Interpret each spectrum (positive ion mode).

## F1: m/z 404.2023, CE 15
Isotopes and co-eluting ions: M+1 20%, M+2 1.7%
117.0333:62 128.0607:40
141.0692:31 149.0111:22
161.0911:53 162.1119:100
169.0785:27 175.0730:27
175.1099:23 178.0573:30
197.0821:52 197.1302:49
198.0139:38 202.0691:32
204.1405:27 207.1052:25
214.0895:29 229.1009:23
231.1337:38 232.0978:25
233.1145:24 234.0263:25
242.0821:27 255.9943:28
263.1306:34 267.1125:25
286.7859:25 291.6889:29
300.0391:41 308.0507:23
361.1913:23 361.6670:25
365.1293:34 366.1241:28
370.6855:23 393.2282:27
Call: By mass alone: 161.0911 C6H13N2O3+. Elutes at 5.9 min.

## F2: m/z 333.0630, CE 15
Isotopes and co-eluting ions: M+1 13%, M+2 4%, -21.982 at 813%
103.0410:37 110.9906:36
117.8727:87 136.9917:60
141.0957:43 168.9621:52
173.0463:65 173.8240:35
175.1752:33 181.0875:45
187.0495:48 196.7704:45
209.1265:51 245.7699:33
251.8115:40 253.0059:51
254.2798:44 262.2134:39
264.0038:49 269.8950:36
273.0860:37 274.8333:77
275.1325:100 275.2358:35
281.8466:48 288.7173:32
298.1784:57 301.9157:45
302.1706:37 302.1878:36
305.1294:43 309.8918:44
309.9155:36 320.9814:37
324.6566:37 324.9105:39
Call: Composition C12H14N4NaO4S+; not identified further. This ion alone may not settle the call. Much of the strong signal is not assigned to this ion. Elutes at 13.3 min.

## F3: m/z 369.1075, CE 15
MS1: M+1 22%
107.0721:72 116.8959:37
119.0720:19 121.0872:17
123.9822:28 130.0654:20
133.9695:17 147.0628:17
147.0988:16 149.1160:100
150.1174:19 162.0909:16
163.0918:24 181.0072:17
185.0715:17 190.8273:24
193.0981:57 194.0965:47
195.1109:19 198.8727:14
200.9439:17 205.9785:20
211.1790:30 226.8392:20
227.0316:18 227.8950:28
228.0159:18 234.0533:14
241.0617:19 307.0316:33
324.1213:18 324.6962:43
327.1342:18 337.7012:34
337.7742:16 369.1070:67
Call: By mass alone: 149.1160 C7H17O3+, 130.0654 C9H8N+. Commonly read as 130.0654 (indole methylene), though other structures fit. Elutes at 4.5 min.

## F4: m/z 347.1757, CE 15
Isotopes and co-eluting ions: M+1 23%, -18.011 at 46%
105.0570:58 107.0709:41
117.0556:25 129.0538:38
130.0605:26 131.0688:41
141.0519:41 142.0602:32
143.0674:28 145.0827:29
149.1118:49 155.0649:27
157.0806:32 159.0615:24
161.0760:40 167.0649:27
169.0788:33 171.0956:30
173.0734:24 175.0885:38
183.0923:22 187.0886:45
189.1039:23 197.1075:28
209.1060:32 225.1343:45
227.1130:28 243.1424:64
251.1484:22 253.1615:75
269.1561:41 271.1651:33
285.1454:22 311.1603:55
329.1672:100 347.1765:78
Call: Mass differences fit H2O to 329.1672. By mass alone: 142.0602 C5H8N3O2+, 107.0709 C4H11O3+. Elutes at 6.1 min.

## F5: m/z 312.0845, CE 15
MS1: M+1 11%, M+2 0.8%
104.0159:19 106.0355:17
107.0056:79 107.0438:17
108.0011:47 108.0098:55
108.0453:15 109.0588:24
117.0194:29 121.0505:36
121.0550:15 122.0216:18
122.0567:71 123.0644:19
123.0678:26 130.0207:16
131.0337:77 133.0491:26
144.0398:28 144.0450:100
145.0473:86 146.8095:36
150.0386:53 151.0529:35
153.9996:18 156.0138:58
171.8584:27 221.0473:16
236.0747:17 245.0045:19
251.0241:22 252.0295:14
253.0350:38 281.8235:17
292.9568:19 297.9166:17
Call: By mass alone: 108.0453 C6H6NO+. Elutes at 6.3 min.

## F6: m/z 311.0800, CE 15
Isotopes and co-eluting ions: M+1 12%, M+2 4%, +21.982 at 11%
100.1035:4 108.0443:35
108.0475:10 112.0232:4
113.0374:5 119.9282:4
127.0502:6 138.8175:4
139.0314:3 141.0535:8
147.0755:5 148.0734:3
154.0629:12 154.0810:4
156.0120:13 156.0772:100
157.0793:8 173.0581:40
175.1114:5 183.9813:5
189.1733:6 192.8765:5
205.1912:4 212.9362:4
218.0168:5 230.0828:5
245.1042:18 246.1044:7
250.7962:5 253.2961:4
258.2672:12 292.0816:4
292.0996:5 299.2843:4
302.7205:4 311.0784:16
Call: Likely Sulfadimethoxine, COc1cc(NS(=O)(=O)c2ccc(N)cc2)nc(OC)n1 (C12H14N4O4S, [M+H]+). Likely class: Benzene and substituted derivatives. Elutes at 10.1 min.
Ranked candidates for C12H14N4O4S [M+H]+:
- Sulfadimethoxine, COc1cc(NS(=O)(=O)c2ccc(N)cc2)nc(OC)n1: 75%
- Sulfadoxine, COc1ncnc(NS(=O)(=O)c2ccc(N)cc2)c1OC: 12%
- sulphamoprine, COc1cc(OC)nc(NS(=O)(=O)c2ccc(N)cc2)n1: 10%
- other: 3%
Peak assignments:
- 311.0784 = C12H15N4O4S+ precursor
- 245.1042 = C12H13N4O2+
- 156.0772 = C6H10N3O2+ (piece *Nc1cc(OC)nc(OC)n1)
- 156.0120 = C6H6NO2S+ (piece *S(=O)(=O)c1ccc(N)cc1)
- 147.0755 = C5H11N2O3+
- 127.0502 = C5H7N2O2+
- 113.0374 = C9H5+
- 108.0475 = C3H10NOS+
- 108.0443 = C6H6NO+

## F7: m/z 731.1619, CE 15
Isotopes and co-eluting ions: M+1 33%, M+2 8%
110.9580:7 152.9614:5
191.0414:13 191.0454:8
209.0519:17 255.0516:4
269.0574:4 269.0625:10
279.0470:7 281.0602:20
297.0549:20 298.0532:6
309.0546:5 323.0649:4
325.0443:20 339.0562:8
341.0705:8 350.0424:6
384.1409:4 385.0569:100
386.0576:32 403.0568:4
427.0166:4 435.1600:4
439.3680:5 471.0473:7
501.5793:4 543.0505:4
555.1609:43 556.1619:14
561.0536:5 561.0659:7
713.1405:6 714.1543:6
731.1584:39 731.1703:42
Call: Tentative formulas, best first: C25H35N2O23+ (score 0.10, explains 93%). Elutes at 4.7 min.

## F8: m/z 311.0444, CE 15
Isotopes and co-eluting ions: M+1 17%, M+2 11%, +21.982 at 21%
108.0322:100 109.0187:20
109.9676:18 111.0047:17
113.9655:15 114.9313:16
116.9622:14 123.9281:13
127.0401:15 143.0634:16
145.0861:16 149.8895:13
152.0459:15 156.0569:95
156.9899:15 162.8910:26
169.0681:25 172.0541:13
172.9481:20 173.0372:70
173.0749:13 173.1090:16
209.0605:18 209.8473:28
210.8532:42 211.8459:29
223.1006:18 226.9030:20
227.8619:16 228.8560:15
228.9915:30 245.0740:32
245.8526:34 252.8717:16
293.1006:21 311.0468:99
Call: Tentative formulas, best first: C11H11N4O5S+ (score 0.11, explains 46%). Elutes at 4.5 min.

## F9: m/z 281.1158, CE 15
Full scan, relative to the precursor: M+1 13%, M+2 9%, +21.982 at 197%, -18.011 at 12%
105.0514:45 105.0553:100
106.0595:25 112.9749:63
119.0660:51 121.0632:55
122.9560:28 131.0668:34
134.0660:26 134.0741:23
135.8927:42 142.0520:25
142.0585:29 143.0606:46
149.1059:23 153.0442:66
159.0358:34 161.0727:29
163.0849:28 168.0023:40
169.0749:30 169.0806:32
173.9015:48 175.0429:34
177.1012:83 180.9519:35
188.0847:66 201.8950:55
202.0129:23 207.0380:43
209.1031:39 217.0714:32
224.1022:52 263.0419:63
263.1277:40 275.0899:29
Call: Best ion formula, uncertain: C16H18NaO3+. This ion alone may not settle the call. Much of the strong signal is not assigned to this ion. Elutes at 4.6 min.

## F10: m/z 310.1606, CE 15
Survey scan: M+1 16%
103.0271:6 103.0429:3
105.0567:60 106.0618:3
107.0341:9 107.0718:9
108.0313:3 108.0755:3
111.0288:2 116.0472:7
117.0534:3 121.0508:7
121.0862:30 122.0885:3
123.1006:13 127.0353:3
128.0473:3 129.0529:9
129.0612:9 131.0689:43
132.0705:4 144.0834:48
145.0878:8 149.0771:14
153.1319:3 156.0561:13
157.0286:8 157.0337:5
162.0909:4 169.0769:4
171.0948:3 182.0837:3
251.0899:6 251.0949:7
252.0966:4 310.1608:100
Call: By mass alone: 121.0862 C5H13O3+, 117.0534 C5H9O3+. Elutes at 6.1 min.

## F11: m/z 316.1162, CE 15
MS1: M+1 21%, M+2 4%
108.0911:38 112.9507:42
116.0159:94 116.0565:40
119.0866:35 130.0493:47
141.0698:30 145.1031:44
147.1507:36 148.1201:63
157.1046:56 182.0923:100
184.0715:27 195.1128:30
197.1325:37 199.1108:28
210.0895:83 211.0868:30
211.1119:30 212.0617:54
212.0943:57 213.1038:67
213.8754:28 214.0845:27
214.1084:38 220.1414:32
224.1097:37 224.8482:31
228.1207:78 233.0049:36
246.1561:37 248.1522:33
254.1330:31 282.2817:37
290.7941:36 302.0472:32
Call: By mass alone: 147.1507 C7H19N2O+, 141.0698 C11H9+, 119.0866 C9H11+. Elutes at 6.7 min.

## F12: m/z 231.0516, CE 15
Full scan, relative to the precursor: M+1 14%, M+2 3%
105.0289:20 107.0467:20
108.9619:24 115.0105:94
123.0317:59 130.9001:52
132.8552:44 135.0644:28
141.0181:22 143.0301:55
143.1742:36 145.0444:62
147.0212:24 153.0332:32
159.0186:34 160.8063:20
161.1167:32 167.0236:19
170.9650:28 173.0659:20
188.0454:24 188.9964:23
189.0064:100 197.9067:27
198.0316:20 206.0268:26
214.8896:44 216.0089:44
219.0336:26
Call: Mass differences fit C3H6 to 189.0064, HNCO to 188.0454. Elutes at 6.6 min.

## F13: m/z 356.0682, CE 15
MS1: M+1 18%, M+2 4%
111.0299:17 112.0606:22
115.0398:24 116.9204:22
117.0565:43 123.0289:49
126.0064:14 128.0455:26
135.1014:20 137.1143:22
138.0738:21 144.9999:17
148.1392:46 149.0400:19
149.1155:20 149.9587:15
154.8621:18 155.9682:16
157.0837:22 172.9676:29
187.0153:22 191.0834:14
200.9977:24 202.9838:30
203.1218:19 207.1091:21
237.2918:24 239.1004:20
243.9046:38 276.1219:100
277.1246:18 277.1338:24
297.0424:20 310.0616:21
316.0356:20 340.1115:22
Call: Mass differences fit CH2O2 to 310.0616. By mass alone: 135.1014 C6H15O3+. Elutes at 6.1 min.

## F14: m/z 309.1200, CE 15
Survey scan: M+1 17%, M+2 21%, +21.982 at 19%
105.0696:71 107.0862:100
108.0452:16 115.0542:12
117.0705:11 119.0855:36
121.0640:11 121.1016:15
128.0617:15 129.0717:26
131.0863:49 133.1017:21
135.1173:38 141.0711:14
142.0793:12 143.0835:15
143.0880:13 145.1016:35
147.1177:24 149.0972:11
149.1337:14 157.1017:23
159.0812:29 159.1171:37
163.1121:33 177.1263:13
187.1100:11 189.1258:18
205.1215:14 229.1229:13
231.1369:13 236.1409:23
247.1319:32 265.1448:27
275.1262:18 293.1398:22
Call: Best ion formula, uncertain: C13H22KN2O4+. This ion alone may not settle the call. Elutes at 4.4 min.
Peak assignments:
- 205.1215 = C13H17O2+
- 177.1263 = C12H17O+
- 163.1121 = C11H15O+
- 159.1171 = C12H15+
- 159.0812 = C11H11O+
- 157.1017 = C12H13+
- 149.1337 = C11H17+
- 149.0972 = C10H13O+
- 147.1177 = C11H15+
- 145.1016 = C11H13+
- 141.0711 = C11H9+
- 135.1173 = C10H15+
- 133.1017 = C10H13+
- 131.0863 = C10H11+
- 121.1016 = C9H13+
- 121.0640 = C8H9O+
- 119.0855 = C9H11+
- 117.0705 = C9H9+
- 115.0542 = C9H7+
- 108.0452 = C6H6NO+
- 107.0862 = C8H11+
- 105.0696 = C8H9+

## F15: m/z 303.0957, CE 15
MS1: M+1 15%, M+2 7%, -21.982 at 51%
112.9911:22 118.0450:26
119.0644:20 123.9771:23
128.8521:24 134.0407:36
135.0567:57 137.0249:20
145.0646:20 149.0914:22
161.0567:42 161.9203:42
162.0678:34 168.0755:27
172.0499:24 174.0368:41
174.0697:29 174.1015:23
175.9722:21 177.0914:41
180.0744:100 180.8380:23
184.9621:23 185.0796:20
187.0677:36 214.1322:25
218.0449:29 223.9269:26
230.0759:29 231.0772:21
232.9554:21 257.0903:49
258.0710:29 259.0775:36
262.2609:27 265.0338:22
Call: Mass differences fit CH2O2 to 257.0903. By mass alone: 149.0914 C5H13N2O3+. Elutes at 4.6 min.

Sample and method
Mass spectrometer: Waters SYNAPT G2-S
